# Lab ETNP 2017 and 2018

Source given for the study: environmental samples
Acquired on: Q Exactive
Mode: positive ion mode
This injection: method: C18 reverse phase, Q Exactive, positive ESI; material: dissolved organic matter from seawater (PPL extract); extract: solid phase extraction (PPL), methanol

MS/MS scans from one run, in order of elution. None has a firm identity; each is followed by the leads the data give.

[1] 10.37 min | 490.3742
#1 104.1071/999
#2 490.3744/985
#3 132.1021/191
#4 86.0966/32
[M+H]+ of C26H51NO7; probably LDGCC 16:0, CCCCCCCCCCCCCCCC(=O)OCC(O)COC(OCC[N+](C)(C)C)C(=O)[O-] or a near isomer.
Chance of each structure for C26H51NO7 [M+H]+: LDGCC 16:0, CCCCCCCCCCCCCCCC(=O)OCC(O)COC(OCC[N+](C)(C)C)C(=O)[O-] 0.84; other 0.16
Assigned peaks: m/z 490.3744 precursor; m/z 132.1021 C6H14NO2+; m/z 104.1071 C5H14NO+

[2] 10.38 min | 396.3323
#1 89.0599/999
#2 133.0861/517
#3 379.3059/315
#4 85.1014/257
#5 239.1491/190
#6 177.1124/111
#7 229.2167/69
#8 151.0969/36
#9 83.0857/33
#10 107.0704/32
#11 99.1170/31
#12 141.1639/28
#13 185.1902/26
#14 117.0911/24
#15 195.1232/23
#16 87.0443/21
[M+NH4]+ of C20H42O6; a weak lead is 2-[2-[2-[2-(2-decoxyethoxy)ethoxy]ethoxy]ethoxy]ethanol, CCCCCCCCCCOCCOCCOCCOCCOCCO or something close to it. Class: Organooxygen compounds.
Chance of each structure for C20H42O6 [M+NH4]+: 2-[2-[2-[2-(2-decoxyethoxy)ethoxy]ethoxy]ethoxy]ethanol, CCCCCCCCCCOCCOCCOCCOCCOCCO 0.51; CCCCC(C)CCCCOCCOCCOCCOCCOCCO 0.06; CCCCCCC(C)CCOCCOCCOCCOCCOCCO 0.05; CC(C)CCCCCCCOCCOCCOCCOCCOCCO 0.04; CCCCCC(C)CCCOCCOCCOCCOCCOCCO 0.04; other 0.30
Assigned peaks: m/z 379.3059 C20H43O6+ (NH3 lost); m/z 239.1491 C10H23O6+; m/z 177.1124 C8H17O4+; m/z 89.0599 C4H9O2+; m/z 85.1014 C6H13+

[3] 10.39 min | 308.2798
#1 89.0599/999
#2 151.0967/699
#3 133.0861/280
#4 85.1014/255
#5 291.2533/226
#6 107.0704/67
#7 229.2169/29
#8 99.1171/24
[M+NH4]+ of C16H34O4; a weak lead is 2-[2-(2-decoxyethoxy)ethoxy]ethanol, CCCCCCCCCCOCCOCCOCCO or something close to it.
Chance of each structure for C16H34O4 [M+NH4]+: 2-[2-(2-decoxyethoxy)ethoxy]ethanol, CCCCCCCCCCOCCOCCOCCO 0.56; 2-[2-[2-(8-methylnonoxy)ethoxy]ethoxy]ethanol, CC(C)CCCCCCCOCCOCCOCCO 0.11; other 0.33
Assigned peaks: m/z 291.2533 C16H35O4+ (NH3 lost); m/z 151.0967 C6H15O4+; m/z 107.0704 C4H11O3+; m/z 85.1014 C6H13+

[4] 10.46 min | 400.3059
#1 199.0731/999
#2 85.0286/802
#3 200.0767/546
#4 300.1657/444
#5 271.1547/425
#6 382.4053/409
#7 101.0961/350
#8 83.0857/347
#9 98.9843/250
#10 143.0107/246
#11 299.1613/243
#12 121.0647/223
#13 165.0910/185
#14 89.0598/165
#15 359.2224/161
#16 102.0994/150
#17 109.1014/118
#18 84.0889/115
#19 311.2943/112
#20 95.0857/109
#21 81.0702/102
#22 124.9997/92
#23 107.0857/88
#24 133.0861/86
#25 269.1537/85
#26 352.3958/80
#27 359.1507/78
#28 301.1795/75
Ion C22H42NO5+, likely [M+NH4]+ of C22H38O5; structure open. Much of the strong signal is not assigned to this ion.

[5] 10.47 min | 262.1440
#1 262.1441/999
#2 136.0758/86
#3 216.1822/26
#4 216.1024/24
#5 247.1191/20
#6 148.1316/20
Ion C15H20NO3+, likely [M+H]+ of C15H19NO3; structure open.
Assigned peaks: m/z 262.1441 precursor; m/z 216.1024 C13H14NO2+ (C2H6O lost); m/z 136.0758 C8H10NO+

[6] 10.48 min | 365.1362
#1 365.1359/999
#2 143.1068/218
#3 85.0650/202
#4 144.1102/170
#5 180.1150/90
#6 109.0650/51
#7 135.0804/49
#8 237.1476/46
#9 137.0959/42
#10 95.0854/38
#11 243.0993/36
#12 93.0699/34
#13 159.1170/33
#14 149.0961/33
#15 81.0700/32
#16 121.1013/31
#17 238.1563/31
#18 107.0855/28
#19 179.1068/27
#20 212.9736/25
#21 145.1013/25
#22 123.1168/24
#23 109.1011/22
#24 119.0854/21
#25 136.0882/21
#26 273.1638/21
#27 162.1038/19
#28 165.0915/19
Ion formula probably C20H22NaO5+. This scan alone may not settle the call.
Assigned peaks: m/z 365.1359 precursor; m/z 243.0993 C13H16NaO3+; m/z 180.1150 C11H16O2+•; m/z 179.1068 C11H15O2+; m/z 165.0915 C10H13O2+; m/z 159.1170 C12H15+; m/z 149.0961 C10H13O+; m/z 143.1068 C8H15O2+; m/z 137.0959 C9H13O+; m/z 135.0804 C9H11O+; m/z 123.1168 C9H15+; m/z 119.0854 C9H11+; m/z 109.1011 C8H13+; m/z 109.0650 C7H9O+; m/z 107.0855 C8H11+; m/z 95.0854 C7H11+; m/z 93.0699 C7H9+; m/z 85.0650 C5H9O+; m/z 81.0700 C6H9+

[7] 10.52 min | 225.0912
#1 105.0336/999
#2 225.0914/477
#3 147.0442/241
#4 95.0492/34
Likely Dibenzoylmethane, O=C(CC(=O)c1ccccc1)c1ccccc1 (C15H12O2, [M+H]+).
Chance of each structure for C15H12O2 [M+H]+: Dibenzoylmethane, O=C(CC(=O)c1ccccc1)c1ccccc1 0.77; other 0.23
Assigned peaks: m/z 225.0914 precursor; m/z 147.0442 C9H7O2+ from *C(=O)CC(=O)c1ccccc1; m/z 105.0336 C7H5O+ benzoyl

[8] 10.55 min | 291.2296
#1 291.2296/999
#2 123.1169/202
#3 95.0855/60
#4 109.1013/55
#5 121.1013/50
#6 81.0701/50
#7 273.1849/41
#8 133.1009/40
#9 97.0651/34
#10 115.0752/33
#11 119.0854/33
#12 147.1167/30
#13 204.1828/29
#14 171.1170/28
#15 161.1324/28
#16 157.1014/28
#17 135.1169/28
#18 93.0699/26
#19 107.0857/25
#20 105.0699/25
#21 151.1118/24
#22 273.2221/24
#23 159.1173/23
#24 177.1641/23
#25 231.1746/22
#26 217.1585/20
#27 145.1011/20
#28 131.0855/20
Ion C17H32NaO2+, likely [M+Na]+ of C17H32O2; structure open. Another ion of the same compound would help confirm this.
Assigned peaks: m/z 291.2296 precursor; m/z 177.1641 C13H21+; m/z 151.1118 C10H15O+; m/z 147.1167 C11H15+; m/z 135.1169 C10H15+; m/z 123.1169 C9H15+; m/z 119.0854 C9H11+; m/z 115.0752 C6H11O2+; m/z 109.1013 C8H13+; m/z 107.0857 C8H11+; m/z 105.0699 C8H9+; m/z 97.0651 C6H9O+; m/z 95.0855 C7H11+; m/z 93.0699 C7H9+; m/z 81.0701 C6H9+

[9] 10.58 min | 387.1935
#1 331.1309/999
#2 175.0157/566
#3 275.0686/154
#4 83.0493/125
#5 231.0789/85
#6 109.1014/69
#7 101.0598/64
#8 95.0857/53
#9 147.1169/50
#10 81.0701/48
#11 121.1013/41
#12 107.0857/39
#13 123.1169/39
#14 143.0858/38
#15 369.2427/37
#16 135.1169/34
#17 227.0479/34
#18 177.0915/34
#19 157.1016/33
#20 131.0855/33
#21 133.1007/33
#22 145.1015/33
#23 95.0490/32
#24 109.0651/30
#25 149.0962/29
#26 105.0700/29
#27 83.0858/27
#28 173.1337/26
Ion formula probably C21H27N2O5+.

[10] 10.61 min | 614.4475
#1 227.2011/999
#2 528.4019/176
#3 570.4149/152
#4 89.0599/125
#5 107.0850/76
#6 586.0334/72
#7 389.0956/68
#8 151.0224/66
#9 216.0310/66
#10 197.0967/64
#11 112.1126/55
[M+NH4]+ of C30H60O11; a weak lead is CCCCCCCCCCCC(=O)OCCOCCOCCOCCOCCOCCOCCOCCOCCO or something close to it. Class: Fatty Acyls.
Chance of each structure for C30H60O11 [M+NH4]+: CCCCCCCCCCCC(=O)OCCOCCOCCOCCOCCOCCOCCOCCOCCO 0.52; other 0.48
Assigned peaks: m/z 227.2011 C14H27O2+; m/z 197.0967 C14H13O+; m/z 107.0850 C8H11+; m/z 89.0599 C4H9O2+

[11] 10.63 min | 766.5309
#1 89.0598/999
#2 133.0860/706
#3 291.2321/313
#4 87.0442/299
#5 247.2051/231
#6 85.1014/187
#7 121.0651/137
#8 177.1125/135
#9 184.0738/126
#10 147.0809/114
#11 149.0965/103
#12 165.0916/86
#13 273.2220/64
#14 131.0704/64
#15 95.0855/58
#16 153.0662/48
[M+NH4]+ of C39H72O13; a weak lead is CCCCCCCCCc1ccc(OCCOCCOCCOCCOCCOCCOCCOCCOCCOCCOCCOCCO)cc1 or something close to it.
Chance of each structure for C39H72O13 [M+NH4]+: CCCCCCCCCc1ccc(OCCOCCOCCOCCOCCOCCOCCOCCOCCOCCOCCOCCO)cc1 0.33; CCCCCCC(C)(C)c1ccc(OCCOCCOCCOCCOCCOCCOCCOCCOCCOCCOCCOCCO)cc1 0.04; other 0.63
Assigned peaks: m/z 291.2321 C19H31O2+; m/z 273.2220 C19H29O+; m/z 247.2051 C17H27O+; m/z 184.0738 C9H12O4+•; m/z 177.1125 C8H17O4+; m/z 165.0916 C10H13O2+; m/z 149.0965 C10H13O+; m/z 147.0809 C10H11O+; m/z 131.0704 C6H11O3+; m/z 121.0651 C8H9O+; m/z 95.0855 C7H11+; m/z 89.0598 C4H9O2+; m/z 87.0442 C4H7O2+; m/z 85.1014 C6H13+

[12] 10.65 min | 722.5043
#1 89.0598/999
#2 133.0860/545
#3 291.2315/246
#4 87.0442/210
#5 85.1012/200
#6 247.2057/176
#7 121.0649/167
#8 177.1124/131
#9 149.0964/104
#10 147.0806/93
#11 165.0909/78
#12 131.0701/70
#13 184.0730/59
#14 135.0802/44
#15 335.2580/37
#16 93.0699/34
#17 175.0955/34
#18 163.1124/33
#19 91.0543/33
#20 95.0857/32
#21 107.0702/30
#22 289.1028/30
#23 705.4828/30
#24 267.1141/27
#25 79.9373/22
[M+NH4]+ of C37H68O12; a weak lead is CCCCCCCCCc1ccc(OCCOCCOCCOCCOCCOCCOCCOCCOCCOCCOCCO)cc1 or something close to it. Class: Phenol ethers.
Chance of each structure for C37H68O12 [M+NH4]+: CCCCCCCCCc1ccc(OCCOCCOCCOCCOCCOCCOCCOCCOCCOCCOCCO)cc1 0.37; CCCCCCC(C)(C)c1ccc(OCCOCCOCCOCCOCCOCCOCCOCCOCCOCCOCCO)cc1 0.11; CCC(C)CCC(CC)c1ccc(OCCOCCOCCOCCOCCOCCOCCOCCOCCOCCOCCO)cc1 0.06; other 0.46
Assigned peaks: m/z 291.2315 C19H31O2+; m/z 247.2057 C17H27O+; m/z 177.1124 C8H17O4+; m/z 165.0909 C10H13O2+; m/z 149.0964 C10H13O+; m/z 147.0806 C10H11O+; m/z 135.0802 C9H11O+; m/z 131.0701 C6H11O3+; m/z 121.0649 C8H9O+; m/z 89.0598 C4H9O2+; m/z 87.0442 C4H7O2+; m/z 85.1012 C6H13+

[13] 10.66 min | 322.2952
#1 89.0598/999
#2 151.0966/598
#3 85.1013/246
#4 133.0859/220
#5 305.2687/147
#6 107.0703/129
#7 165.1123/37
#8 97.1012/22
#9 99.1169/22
[M+NH4]+ of C17H36O4; a weak lead is 2-[2-(2-undecoxyethoxy)ethoxy]ethanol, CCCCCCCCCCCOCCOCCOCCO or something close to it. Class: Organooxygen compounds.
Chance of each structure for C17H36O4 [M+NH4]+: 2-[2-(2-undecoxyethoxy)ethoxy]ethanol, CCCCCCCCCCCOCCOCCOCCO 0.69; 2-[2-[2-(9-methyldecoxy)ethoxy]ethoxy]ethanol, CC(C)CCCCCCCCOCCOCCOCCO 0.07; other 0.24
Assigned peaks: m/z 305.2687 C17H37O4+ (NH3 lost); m/z 151.0966 C6H15O4+; m/z 107.0703 C4H11O3+; m/z 85.1013 C6H13+

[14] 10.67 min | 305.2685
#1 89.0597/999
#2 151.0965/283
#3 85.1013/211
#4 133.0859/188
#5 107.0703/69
[M+H]+ of C17H36O4; probably 2-[2-(2-undecoxyethoxy)ethoxy]ethanol, CCCCCCCCCCCOCCOCCOCCO or a near isomer.
Chance of each structure for C17H36O4 [M+H]+: 2-[2-(2-undecoxyethoxy)ethoxy]ethanol, CCCCCCCCCCCOCCOCCOCCO 0.71; 2-[2-[2-(8-methyldecoxy)ethoxy]ethoxy]ethanol, CCC(C)CCCCCCCOCCOCCOCCO 0.03; other 0.26
Assigned peaks: m/z 151.0965 C6H15O4+; m/z 107.0703 C4H11O3+; m/z 85.1013 C6H13+

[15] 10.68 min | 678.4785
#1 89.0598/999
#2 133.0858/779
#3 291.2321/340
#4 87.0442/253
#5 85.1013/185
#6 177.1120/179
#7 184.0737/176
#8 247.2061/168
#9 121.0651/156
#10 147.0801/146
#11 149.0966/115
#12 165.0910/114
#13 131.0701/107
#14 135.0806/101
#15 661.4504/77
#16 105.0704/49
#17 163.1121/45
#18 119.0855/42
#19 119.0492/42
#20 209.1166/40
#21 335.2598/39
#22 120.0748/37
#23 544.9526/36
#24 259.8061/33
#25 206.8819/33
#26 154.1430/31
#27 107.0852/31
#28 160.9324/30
[M+NH4]+ of C35H64O11; a weak lead is CCCCCCCCCc1ccc(OCCOCCOCCOCCOCCOCCOCCOCCOCCOCCO)cc1 or something close to it.
Chance of each structure for C35H64O11 [M+NH4]+: CCCCCCCCCc1ccc(OCCOCCOCCOCCOCCOCCOCCOCCOCCOCCO)cc1 0.18; CCCCCCC(C)(C)c1ccc(OCCOCCOCCOCCOCCOCCOCCOCCOCCOCCO)cc1 0.14; CC(C)CC(C)CC(C)c1ccc(OCCOCCOCCOCCOCCOCCOCCOCCOCCOCCO)cc1 0.06; other 0.62
Assigned peaks: m/z 661.4504 C35H65O11+ (NH3 lost); m/z 291.2321 C19H31O2+; m/z 247.2061 C17H27O+; m/z 184.0737 C9H12O4+•; m/z 177.1120 C8H17O4+; m/z 165.0910 C10H13O2+; m/z 163.1121 C11H15O+; m/z 149.0966 C10H13O+; m/z 147.0801 C10H11O+; m/z 135.0806 C9H11O+; m/z 131.0701 C6H11O3+; m/z 121.0651 C8H9O+; m/z 119.0855 C9H11+; m/z 119.0492 C8H7O+; m/z 105.0704 C8H9+; m/z 89.0598 C4H9O2+; m/z 87.0442 C4H7O2+; m/z 85.1013 C6H13+

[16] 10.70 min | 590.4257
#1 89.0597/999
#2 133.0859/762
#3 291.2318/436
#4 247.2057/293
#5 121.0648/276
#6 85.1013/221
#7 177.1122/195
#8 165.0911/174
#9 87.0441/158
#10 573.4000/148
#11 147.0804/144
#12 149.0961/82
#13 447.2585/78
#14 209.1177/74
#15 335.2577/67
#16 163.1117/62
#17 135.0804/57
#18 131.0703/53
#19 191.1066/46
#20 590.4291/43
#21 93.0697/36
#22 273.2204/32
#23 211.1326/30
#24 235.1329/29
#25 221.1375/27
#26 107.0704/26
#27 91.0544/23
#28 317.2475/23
[M+NH4]+ of C31H56O9; a weak lead is CCCCCCCCCc1ccc(OCCOCCOCCOCCOCCOCCOCCOCCO)cc1 or something close to it.
Chance of each structure for C31H56O9 [M+NH4]+: CCCCCCCCCc1ccc(OCCOCCOCCOCCOCCOCCOCCOCCO)cc1 0.30; CCCCCCC(C)(C)c1ccc(OCCOCCOCCOCCOCCOCCOCCOCCO)cc1 0.20; other 0.50
Assigned peaks: m/z 590.4291 precursor; m/z 573.4000 C31H57O9+ (NH3 lost); m/z 447.2585 C22H39O9+; m/z 291.2318 C19H31O2+; m/z 247.2057 C17H27O+; m/z 209.1177 C12H17O3+; m/z 191.1066 C12H15O2+; m/z 165.0911 C10H13O2+; m/z 163.1117 C11H15O+; m/z 149.0961 C10H13O+; m/z 147.0804 C10H11O+; m/z 135.0804 C9H11O+; m/z 131.0703 C6H11O3+; m/z 121.0648 C8H9O+; m/z 87.0441 C4H7O2+; m/z 85.1013 C6H13+

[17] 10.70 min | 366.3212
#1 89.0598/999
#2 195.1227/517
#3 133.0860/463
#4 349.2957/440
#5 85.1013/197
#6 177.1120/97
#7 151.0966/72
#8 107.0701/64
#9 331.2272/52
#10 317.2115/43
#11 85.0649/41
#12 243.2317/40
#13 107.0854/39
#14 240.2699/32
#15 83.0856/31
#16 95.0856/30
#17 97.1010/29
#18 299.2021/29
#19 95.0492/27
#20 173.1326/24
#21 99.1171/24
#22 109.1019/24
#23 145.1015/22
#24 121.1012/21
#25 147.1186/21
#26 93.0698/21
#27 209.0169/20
[M+NH4]+ of C19H40O5; a weak lead is 2-[2-[2-(2-undecoxyethoxy)ethoxy]ethoxy]ethanol, CCCCCCCCCCCOCCOCCOCCOCCO or something close to it. Class: Organooxygen compounds.
Chance of each structure for C19H40O5 [M+NH4]+: 2-[2-[2-(2-undecoxyethoxy)ethoxy]ethoxy]ethanol, CCCCCCCCCCCOCCOCCOCCOCCO 0.27; other 0.73
Assigned peaks: m/z 349.2957 C19H41O5+ (NH3 lost); m/z 195.1227 C8H19O5+; m/z 151.0966 C6H15O4+; m/z 107.0701 C4H11O3+; m/z 85.1013 C6H13+; m/z 85.0649 C5H9O+

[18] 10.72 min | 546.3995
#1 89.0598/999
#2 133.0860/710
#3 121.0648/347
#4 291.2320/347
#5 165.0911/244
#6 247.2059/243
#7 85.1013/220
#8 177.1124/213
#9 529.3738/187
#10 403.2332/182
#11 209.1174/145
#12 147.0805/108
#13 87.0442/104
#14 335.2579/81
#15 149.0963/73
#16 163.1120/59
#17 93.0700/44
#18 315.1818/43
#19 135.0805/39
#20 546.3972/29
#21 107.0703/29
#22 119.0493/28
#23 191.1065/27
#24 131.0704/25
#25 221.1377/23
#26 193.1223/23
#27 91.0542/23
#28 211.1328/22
[M+NH4]+ of C29H52O8; a weak lead is CCCCCCCCCc1ccc(OCCOCCOCCOCCOCCOCCOCCO)cc1 or something close to it. Class: Benzene and substituted derivatives.
Chance of each structure for C29H52O8 [M+NH4]+: CCCCCCCCCc1ccc(OCCOCCOCCOCCOCCOCCOCCO)cc1 0.22; CCCCCCC(C)(C)c1ccc(OCCOCCOCCOCCOCCOCCOCCO)cc1 0.18; other 0.60
Assigned peaks: m/z 546.3972 precursor; m/z 529.3738 C29H53O8+ (NH3 lost); m/z 403.2332 C20H35O8+; m/z 291.2320 C19H31O2+; m/z 247.2059 C17H27O+; m/z 209.1174 C12H17O3+; m/z 165.0911 C10H13O2+; m/z 163.1120 C11H15O+; m/z 149.0963 C10H13O+; m/z 147.0805 C10H11O+; m/z 121.0648 C8H9O+; m/z 93.0700 C7H9+; m/z 87.0442 C4H7O2+; m/z 85.1013 C6H13+

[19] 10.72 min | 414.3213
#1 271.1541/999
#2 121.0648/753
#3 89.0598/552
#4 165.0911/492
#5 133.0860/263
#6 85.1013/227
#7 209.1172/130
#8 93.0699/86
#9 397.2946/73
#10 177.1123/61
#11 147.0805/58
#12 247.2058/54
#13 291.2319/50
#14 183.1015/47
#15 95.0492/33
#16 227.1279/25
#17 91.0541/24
Ion C23H44NO5+, likely [M+NH4]+ of C23H40O5; structure open.
Chance of each structure for C23H40O5 [M+NH4]+: CCCCCCC(C)(C)c1ccc(OCCOCCOCCOCCO)cc1 0.30; other 0.70
Assigned peaks: m/z 397.2946 C23H41O5+ (NH3 lost); m/z 271.1541 C14H23O5+; m/z 209.1172 C12H17O3+; m/z 183.1015 C10H15O3+; m/z 165.0911 C10H13O2+; m/z 147.0805 C10H11O+; m/z 121.0648 C8H9O+; m/z 93.0699 C7H9+; m/z 85.1013 C6H13+
